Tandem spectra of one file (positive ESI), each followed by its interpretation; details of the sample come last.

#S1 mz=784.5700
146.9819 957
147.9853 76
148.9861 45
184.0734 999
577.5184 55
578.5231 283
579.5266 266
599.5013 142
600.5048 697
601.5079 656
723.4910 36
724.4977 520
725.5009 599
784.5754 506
Best ion formula, uncertain: C42H82NNaO8P+. The selected precursor is its M+2 isotope peak. Eluted at 20.5 min.

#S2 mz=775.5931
570.6193 15
592.5470 205 C41H70NO+
715.8021 104
716.5183 999 C39H75NO8P+ (loss of C3H9N)
717.1943 15
Likely the lipid PC 34:2 (C42H80NO8P, [M+NH4]+). This scan alone may not settle the call. Eluted at 19.3 min.

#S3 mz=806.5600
146.9818 449 C2H5NaO4P+
184.0733 62
465.2368 10
491.2536 26
601.5195 249 C39H69O4+
623.5013 999
747.4935 641 C41H73NaO8P+ (loss of C3H9N)
806.5669 397 C44H82NNaO8P+ (precursor)
Best ion formula, uncertain: C44H82NNaO8P+. Class: Glycerophospholipids. This scan alone may not settle the call. Eluted at 19.4 min.

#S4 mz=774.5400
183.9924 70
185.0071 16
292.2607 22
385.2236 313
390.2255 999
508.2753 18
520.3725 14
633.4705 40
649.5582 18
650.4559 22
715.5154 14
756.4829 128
The ion is C45H77NO7P+. This scan alone may not settle the call. Eluted at 19.8 min.

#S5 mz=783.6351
184.0286 999 C8H9O3P+•
184.8359 14
599.5157 82 C36H72O4P+
600.4662 62
723.4528 448
724.4639 310
765.5719 185
Ion C45H88N2O6P+, likely [M+H]+ of C45H87N2O6P; structure open. Class: Sphingolipids. This scan alone may not settle the call. Eluted at 20.7 min.

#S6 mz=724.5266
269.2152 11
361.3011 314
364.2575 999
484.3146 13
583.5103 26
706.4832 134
Best ion formula, uncertain: C41H75NO7P+. Eluted at 20.0 min.

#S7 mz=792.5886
184.0358 999 C4H11NO5P+
506.4147 26
526.3087 113
552.4269 10
651.5184 37
731.4980 18
732.4474 219
733.4650 92
Best ion formula, uncertain: C46H83NO7P+. Class: Glycerophospholipids. Eluted at 19.8 min.

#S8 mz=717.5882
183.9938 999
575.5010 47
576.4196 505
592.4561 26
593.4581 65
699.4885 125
Best ion formula, uncertain: C40H82N2O6P+. This scan alone may not settle the call. Eluted at 19.3 min.

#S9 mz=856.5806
146.9818 320 C2H5NaO4P+
469.2696 19
513.2383 40 C27H39NaO6P+
651.5349 192
673.5163 999
797.5098 178 C45H75NaO8P+ (loss of C3H9N)
856.5833 37 C48H84NNaO8P+ (precursor)
Tentatively the lipid PC 40:6 (C48H84NO8P, [M+Na]+). Eluted at 20.2 min.

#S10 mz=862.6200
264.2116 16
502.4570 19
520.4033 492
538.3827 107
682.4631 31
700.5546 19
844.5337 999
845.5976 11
Best ion formula, uncertain: C46H88NO13+. This scan alone may not settle the call. Much of the strong signal is not assigned to this ion. Eluted at 18.3 min.

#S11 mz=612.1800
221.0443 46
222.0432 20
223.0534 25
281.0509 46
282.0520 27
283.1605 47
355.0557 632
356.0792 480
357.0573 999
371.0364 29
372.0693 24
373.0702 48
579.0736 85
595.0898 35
Formula candidates: C29H30N3O12+ 0.09. Eluted at 20.2 min.

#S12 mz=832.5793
146.9818 449 C2H5NaO4P+
203.1795 13
341.3050 76 C21H41O3+
469.2691 18
489.2379 49 C25H39NaO6P+
627.5349 161
628.5391 26
649.5171 999
650.5214 165
773.5095 195 C43H75NaO8P+ (loss of C3H9N)
774.5141 33
832.5829 51 C46H84NNaO8P+ (precursor)
Tentatively the lipid PC 38:4 (C46H84NO8P, [M+Na]+). Eluted at 20.6 min.

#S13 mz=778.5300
146.9817 549 C2H5NaO4P+
184.0732 18
441.2367 12
463.2216 33
573.4876 298
595.4696 999
719.4615 596 C39H69NaO8P+ (loss of C3H9N)
778.5359 335 C42H78NNaO8P+ (precursor)
Best ion formula, uncertain: C42H78NNaO8P+. Class: Glycerophospholipids. Eluted at 17.5 min.

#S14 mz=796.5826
183.9923 999 C7H5O4P+•
184.7903 12
510.2657 14
526.3074 19
612.4286 30
613.5454 22
735.6942 14
736.4411 119
737.4185 173
753.4193 11
Best ion formula, uncertain: C45H83NO8P+. This scan alone may not settle the call. Eluted at 19.6 min.

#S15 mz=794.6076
184.0432 856
184.9426 30
508.4055 13
611.4800 233 C36H68O5P+
734.6722 76
735.4830 999
Best ion formula, uncertain: C46H85NO7P+. This scan alone may not settle the call. Eluted at 19.9 min.

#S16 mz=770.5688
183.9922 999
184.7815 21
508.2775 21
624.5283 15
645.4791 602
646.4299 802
Best ion formula, uncertain: C43H81NO8P+. Eluted at 18.1 min.

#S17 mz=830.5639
146.9818 491 C2H5NaO4P+
339.2892 32
441.2381 11
489.2374 21
515.2534 27
625.5190 225
647.5010 999
771.4939 190 C43H73NaO8P+ (loss of C3H9N)
830.5676 54 C46H82NNaO8P+ (precursor)
Ion C46H82NNaO8P+, likely [M+Na]+ of C46H82NO8P; structure open. Eluted at 18.8 min.

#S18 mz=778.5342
146.9818 599 C2H5NaO4P+
163.1480 14
184.0733 82
313.2735 32
441.2381 17
463.2217 51 C23H37NaO6P+
500.3149 12
573.4878 298 C37H65O4+
595.4697 999
719.4619 232 C39H69NaO8P+ (loss of C3H9N)
778.5366 72 C42H78NNaO8P+ (precursor)
Best ion formula, uncertain: C42H78NNaO8P+. Class: Glycerophospholipids. Eluted at 17.9 min.

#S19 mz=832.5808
146.9818 565 C2H5NaO4P+
184.0734 14
441.2385 14
517.2692 40 C27H43NaO6P+
627.5348 296
649.5172 999
773.5094 224 C43H75NaO8P+ (loss of C3H9N)
832.5829 66 C46H84NNaO8P+ (precursor)
Tentatively the lipid PC 38:4 (C46H84NO8P, [M+Na]+). Eluted at 20.1 min.

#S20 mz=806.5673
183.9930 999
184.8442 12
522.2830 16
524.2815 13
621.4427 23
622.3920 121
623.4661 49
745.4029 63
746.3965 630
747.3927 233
Best ion formula, uncertain: C46H81NO8P+. This scan alone may not settle the call. Eluted at 17.8 min.

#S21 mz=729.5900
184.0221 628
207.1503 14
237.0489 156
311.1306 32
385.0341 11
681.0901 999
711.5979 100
Best ion formula, uncertain: C41H82N2O6P+. This scan alone may not settle the call. Much of the strong signal is not assigned to this ion. Eluted at 18.5 min.

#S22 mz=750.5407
266.2686 17
292.2991 14
361.2607 252 C22H35NO3+•
364.2571 330
387.2743 158
390.2530 999
484.2657 12
609.5070 52
732.5329 159 C43H75NO6P+ (loss of H2O)
Best ion formula, uncertain: C43H77NO7P+. Eluted at 20.2 min.

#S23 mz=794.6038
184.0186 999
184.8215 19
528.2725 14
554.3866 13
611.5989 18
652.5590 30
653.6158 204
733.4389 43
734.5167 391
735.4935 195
Best ion formula, uncertain: C46H85NO7P+. This scan alone may not settle the call. Much of the strong signal is not assigned to this ion. Eluted at 20.7 min.

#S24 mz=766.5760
184.0369 999 C4H11NO5P+
184.8781 14
480.3392 26
526.3071 106 C28H47O7P+•
625.4835 348 C36H68NO5P+•
Best ion formula, uncertain: C44H81NO7P+. This scan alone may not settle the call. Eluted at 19.5 min.

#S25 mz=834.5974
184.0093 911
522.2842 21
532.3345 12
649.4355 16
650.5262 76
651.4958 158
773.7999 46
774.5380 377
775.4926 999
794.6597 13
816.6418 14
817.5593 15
Best ion formula, uncertain: C48H85NO8P+. This scan alone may not settle the call. Eluted at 19.9 min.

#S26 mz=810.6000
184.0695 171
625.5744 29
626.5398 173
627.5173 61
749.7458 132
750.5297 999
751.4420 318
Best ion formula, uncertain: C46H85NO8P+. This scan alone may not settle the call. Much of the strong signal is not assigned to this ion. Eluted at 21.0 min.

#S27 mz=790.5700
146.9818 163 C2H5NaO4P+
585.5247 166 C39H69O3+
607.5062 392
731.4993 999 C41H73NaO7P+ (loss of C3H9N)
790.5721 159 C44H82NNaO7P+ (precursor)
Ion C44H82NNaO7P+, likely [M+Na]+ of C44H82NO7P; structure open. Class: Glycerophospholipids. Eluted at 19.9 min.

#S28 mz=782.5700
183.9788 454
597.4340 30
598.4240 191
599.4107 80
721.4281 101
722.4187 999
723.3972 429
Best ion formula, uncertain: C44H81NO8P+. This scan alone may not settle the call. Much of the strong signal is not assigned to this ion. Eluted at 19.2 min.

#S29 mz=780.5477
95.0853 18
109.1010 18
123.1166 16
146.9817 999 C2H5NaO4P+
184.0732 82
239.2368 20
263.2366 24
441.2375 23
465.2373 74 C23H39NaO6P+
478.3291 15
575.5035 509 C37H67O4+
597.4850 941
721.4775 238 C39H71NaO8P+ (loss of C3H9N)
780.5505 82 C42H80NNaO8P+ (precursor)
Ion C42H80NNaO8P+, likely [M+Na]+ of C42H80NO8P; structure open. Class: Glycerophospholipids. Eluted at 19.0 min.

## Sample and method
Acquired on: LTQ Velos ETD
Method: LC-MS/MS lipidomics positive mode
Run type: pooled QC
Study: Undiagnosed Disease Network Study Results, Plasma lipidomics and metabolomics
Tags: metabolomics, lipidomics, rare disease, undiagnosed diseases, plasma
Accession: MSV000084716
